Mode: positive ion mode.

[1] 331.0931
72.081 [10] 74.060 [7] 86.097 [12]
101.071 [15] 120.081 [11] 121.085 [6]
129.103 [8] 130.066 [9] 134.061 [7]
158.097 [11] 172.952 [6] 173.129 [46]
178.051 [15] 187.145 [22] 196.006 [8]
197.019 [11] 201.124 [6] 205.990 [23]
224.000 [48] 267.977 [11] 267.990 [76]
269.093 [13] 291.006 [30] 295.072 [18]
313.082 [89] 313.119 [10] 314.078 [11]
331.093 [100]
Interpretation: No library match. No formula scored well. Precursor loses H2O to 313.082, 2 H2O to 295.072. Small ions: 158.097 C11H12N+, 130.066 C9H8N+, 129.103 C6H13N2O+, 120.081 C8H10N+, 101.071 C4H9N2O+, 86.097 C5H12N+, 74.060 C3H8NO+, 72.081 C4H10N+. Eluted at 128 s.

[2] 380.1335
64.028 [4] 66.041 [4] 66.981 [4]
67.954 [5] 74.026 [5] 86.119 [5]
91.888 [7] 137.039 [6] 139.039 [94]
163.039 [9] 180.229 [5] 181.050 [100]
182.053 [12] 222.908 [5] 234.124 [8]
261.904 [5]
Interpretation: Ion C18H22NO8+, likely [M+NH4]+ of C18H18O8; structure open. This scan alone may not settle the call. Eluted at 128 s.
Peak assignments: 139.039 C7H7O3+; 163.039 C9H7O3+; 181.050 C9H9O4+

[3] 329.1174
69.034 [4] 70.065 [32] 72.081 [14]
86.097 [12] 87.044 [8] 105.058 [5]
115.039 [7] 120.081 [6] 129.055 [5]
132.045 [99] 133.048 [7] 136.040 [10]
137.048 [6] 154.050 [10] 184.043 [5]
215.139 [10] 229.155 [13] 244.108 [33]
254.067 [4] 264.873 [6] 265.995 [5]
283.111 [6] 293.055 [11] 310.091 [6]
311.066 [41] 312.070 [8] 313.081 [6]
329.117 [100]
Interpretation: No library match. No formula scored well. Small ions: 154.050 C7H8NO3+, 120.081 C8H10N+, 115.039 C5H7O3+, 87.044 C4H7O2+, 86.097 C5H12N+, 72.081 C4H10N+, 70.065 C4H8N+. Commonly read as 70.065 (proline immonium), though other structures fit. Eluted at 133 s.

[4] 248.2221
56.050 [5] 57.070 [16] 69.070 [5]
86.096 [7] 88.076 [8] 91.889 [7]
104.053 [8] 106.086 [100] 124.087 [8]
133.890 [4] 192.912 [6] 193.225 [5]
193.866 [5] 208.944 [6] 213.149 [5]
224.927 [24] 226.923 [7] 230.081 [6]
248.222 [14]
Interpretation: Tentative composition C13H30NO3+. Eluted at 135 s.
Peak assignments: 56.050 C3H6N+; 57.070 C4H9+; 69.070 C5H9+; 86.096 C5H12N+; 88.076 C4H10NO+; 106.086 C4H12NO2+; 248.222 precursor

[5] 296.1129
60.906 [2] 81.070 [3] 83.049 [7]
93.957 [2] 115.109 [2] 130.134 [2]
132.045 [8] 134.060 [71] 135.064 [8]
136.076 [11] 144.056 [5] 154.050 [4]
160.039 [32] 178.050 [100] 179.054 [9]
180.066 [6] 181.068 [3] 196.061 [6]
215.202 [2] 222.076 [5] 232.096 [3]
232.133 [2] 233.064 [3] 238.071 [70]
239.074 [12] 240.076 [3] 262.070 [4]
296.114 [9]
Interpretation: Ion C14H18NO6+, likely [M+H]+ of C14H17NO6; structure open. Eluted at 147 s.
Peak assignments: 83.049 C5H7O+; 132.045 C8H6NO+; 134.060 C8H8NO+; 136.076 C8H10NO+; 154.050 C7H8NO3+; 160.039 C9H6NO2+; 178.050 C9H8NO3+; 180.066 C9H10NO3+; 196.061 C9H10NO4+; 222.076 C11H12NO4+ (loss of C3H6O2); 238.071 C11H12NO5+ (loss of C3H6O); 296.114 precursor

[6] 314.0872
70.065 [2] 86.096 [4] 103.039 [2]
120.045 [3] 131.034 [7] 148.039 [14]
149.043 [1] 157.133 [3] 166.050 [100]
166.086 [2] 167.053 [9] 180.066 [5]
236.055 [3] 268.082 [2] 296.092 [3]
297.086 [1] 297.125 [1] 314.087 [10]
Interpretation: Tentatively CC(O)(CC(Nc1cc(C(=O)O)ccc1O)C(=O)O)C(=O)O or a related isomer (C13H15NO8, [M+H]+). Likely class: Carboxylic acids and derivatives. Eluted at 148 s.
Structure candidates for C13H15NO8 [M+H]+, most likely first: CC(O)(CC(Nc1cc(C(=O)O)ccc1O)C(=O)O)C(=O)O 0.37; other 0.63
Peak assignments: 86.096 C5H12N+; 131.034 C5H7O4+; 148.039 C8H6NO2+; 166.050 C8H8NO3+; 180.066 C9H10NO3+; 314.087 precursor

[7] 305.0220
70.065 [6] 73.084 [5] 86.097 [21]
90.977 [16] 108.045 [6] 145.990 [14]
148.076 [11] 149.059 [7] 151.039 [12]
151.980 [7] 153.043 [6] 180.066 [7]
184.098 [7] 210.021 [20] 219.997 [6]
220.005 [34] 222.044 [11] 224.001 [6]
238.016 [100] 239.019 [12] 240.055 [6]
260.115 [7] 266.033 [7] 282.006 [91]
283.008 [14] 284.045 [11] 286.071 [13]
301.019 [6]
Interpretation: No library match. No formula scored well. Small ions: 108.045 C6H6NO+, 86.097 C5H12N+, 70.065 C4H8N+. Commonly read as 86.097 (leucine or isoleucine immonium), though other structures fit. Eluted at 152 s.

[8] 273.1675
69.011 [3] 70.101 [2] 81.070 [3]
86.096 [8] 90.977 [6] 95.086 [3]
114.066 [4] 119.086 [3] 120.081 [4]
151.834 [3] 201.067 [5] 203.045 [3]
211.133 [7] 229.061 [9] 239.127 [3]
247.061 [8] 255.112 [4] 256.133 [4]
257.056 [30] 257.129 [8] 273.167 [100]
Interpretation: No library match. No formula scored well. Small ions: 120.081 C8H10N+, 119.086 C9H11+, 114.066 C4H8N3O+, 95.086 C7H11+, 86.096 C5H12N+, 81.070 C6H9+. Commonly read as 86.096 (leucine or isoleucine immonium), though other structures fit. Eluted at 167 s.

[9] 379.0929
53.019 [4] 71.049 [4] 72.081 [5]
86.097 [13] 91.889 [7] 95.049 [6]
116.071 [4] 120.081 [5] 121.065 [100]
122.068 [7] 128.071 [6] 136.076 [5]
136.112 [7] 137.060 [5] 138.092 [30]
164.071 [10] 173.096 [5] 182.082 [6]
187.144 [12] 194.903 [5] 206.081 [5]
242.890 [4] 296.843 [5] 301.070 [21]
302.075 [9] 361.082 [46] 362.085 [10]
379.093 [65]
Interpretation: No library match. Ranked ion formulas (unconfirmed): C20H15N2O6+, score 0.82. If right, neutral C20H14N2O6, [M+H]+. Assuming C20H15N2O6+: assigned ions: 361.082 C20H13N2O5+, 301.070 C16H13O6+, 137.060 C8H9O2+, 121.065 C8H9O+, 95.049 C6H7O+, 71.049 C4H7O+. Precursor loses H2O to 361.082. Eluted at 168 s.

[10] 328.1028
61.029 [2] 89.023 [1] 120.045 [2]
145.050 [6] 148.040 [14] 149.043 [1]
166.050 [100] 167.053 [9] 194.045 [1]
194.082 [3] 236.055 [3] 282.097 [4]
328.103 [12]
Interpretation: Tentative composition C14H18NO8+. The call may need more than this one scan. Eluted at 168 s.
Peak assignments: 145.050 C6H9O4+; 148.040 C8H6NO2+; 166.050 C8H8NO3+; 328.103 precursor

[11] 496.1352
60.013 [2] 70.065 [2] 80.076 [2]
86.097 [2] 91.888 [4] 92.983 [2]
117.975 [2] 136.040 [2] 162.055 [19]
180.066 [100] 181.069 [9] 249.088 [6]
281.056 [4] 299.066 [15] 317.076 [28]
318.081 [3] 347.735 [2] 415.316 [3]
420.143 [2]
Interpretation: Ion C24H22N3O9+, likely [M+H]+ of C24H21N3O9; structure open. This scan alone may not settle the call. Eluted at 172 s.
Structure candidates for C24H21N3O9 [M+H]+, most likely first: O=C(OC1C(O)C(O)C(O)C(OC(=O)c2cccnc2)C1OC(=O)c1cccnc1)c1cccnc1 0.14; O=C(OC1C(O)C(O)C(OC(=O)c2cccnc2)C(OC(=O)c2cccnc2)C1O)c1cccnc1 0.14; O=C(OCC1OC(OC(=O)c2cccnc2)C(O)C(OC(=O)c2cccnc2)C1O)c1cccnc1 0.13; other 0.59
Peak assignments: 162.055 C9H8NO2+; 180.066 C9H10NO3+; 249.088 C12H13N2O4+; 299.066 C15H11N2O5+; 317.076 C15H13N2O6+

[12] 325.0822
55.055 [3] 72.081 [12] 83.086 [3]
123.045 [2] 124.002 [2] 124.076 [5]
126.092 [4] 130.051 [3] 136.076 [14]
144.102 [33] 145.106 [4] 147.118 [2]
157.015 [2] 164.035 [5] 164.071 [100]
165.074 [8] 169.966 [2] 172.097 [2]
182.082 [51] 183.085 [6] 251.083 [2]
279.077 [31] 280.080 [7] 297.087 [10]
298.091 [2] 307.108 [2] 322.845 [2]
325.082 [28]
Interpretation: Composition C17H13N2O5+; not identified further. Another ion of the same compound would help confirm this. Eluted at 173 s.

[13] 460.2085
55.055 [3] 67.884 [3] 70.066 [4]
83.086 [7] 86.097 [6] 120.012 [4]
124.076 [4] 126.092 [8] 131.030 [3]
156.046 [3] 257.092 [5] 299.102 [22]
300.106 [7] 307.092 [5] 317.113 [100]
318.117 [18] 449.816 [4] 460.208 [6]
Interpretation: Tentative composition C23H30N3O7+. Eluted at 176 s.
Peak assignments: 83.086 C6H11+; 86.097 C5H12N+; 126.092 C7H12NO+; 257.092 C14H13N2O3+; 299.102 C16H15N2O4+; 307.092 C14H15N2O6+; 317.113 C16H17N2O5+; 460.208 precursor

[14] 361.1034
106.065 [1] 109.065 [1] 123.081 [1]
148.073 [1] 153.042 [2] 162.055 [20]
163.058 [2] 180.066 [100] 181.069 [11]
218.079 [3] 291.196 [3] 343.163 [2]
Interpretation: Ion C17H17N2O7+, likely [M+H]+ of C17H16N2O7; structure open. Eluted at 177 s.
Peak assignments: 162.055 C9H8NO2+; 180.066 C9H10NO3+

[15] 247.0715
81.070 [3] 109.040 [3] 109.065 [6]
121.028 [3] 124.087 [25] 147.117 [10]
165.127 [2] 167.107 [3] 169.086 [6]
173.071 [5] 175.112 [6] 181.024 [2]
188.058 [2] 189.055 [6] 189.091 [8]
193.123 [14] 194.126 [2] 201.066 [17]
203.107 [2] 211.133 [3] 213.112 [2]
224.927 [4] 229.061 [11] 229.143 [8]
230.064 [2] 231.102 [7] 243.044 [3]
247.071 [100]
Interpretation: Tentative composition C12H11N2O4+. Eluted at 177 s.

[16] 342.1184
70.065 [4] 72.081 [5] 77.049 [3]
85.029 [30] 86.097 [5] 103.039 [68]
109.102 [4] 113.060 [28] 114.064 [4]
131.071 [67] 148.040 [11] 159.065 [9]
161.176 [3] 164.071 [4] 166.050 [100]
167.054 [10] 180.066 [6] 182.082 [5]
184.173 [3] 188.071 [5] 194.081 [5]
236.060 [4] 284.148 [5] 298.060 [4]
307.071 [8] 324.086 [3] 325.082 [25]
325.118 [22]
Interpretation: Ion C15H20NO8+, likely [M+H]+ of C15H19NO8; structure open. Eluted at 178 s.
Peak assignments: 72.081 C4H10N+; 85.029 C4H5O2+; 86.097 C5H12N+; 103.039 C4H7O3+; 113.060 C6H9O2+; 131.071 C6H11O3+; 148.040 C8H6NO2+; 159.065 C7H11O4+; 164.071 C9H10NO2+; 166.050 C8H8NO3+; 180.066 C9H10NO3+; 182.082 C9H12NO3+; 188.071 C11H10NO2+; 194.081 C10H12NO3+

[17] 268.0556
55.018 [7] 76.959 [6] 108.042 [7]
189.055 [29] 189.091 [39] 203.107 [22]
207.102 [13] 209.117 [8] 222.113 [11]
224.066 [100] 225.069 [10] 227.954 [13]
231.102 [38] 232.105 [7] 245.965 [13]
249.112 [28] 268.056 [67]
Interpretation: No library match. No formula scored well. Precursor loses CO2 to 224.066. Small ions: 55.018 C3H3O+. Eluted at 179 s.

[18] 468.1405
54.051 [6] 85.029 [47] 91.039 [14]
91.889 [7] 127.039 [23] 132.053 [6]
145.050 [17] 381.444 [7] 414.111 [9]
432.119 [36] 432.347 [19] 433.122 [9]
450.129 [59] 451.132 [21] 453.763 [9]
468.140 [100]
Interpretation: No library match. Ranked ion formulas (unconfirmed): C23H22N3O8+, score 0.86. If right, neutral C23H21N3O8, [M+H]+. Assuming C23H22N3O8+: peaks explained: 450.129 C23H20N3O7+, 432.119 C23H18N3O6+, 145.050 C6H9O4+, 127.039 C6H7O3+, 91.039 C3H7O3+, 85.029 C4H5O2+. Precursor loses 2 H2O to 432.119. Eluted at 180 s.

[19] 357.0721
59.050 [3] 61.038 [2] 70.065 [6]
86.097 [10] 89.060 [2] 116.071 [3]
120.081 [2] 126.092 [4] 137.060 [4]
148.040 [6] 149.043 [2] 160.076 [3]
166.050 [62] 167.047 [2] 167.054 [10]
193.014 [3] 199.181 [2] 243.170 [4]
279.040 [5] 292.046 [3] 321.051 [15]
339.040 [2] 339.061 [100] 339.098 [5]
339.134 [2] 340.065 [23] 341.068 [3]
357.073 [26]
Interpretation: Tentative composition C17H13N2O7+. Eluted at 180 s.
Peak assignments: 148.040 C8H6NO2+; 166.050 C8H8NO3+; 321.051 C17H9N2O5+ (loss of 2 H2O); 339.061 C17H11N2O6+ (loss of H2O); 357.073 precursor
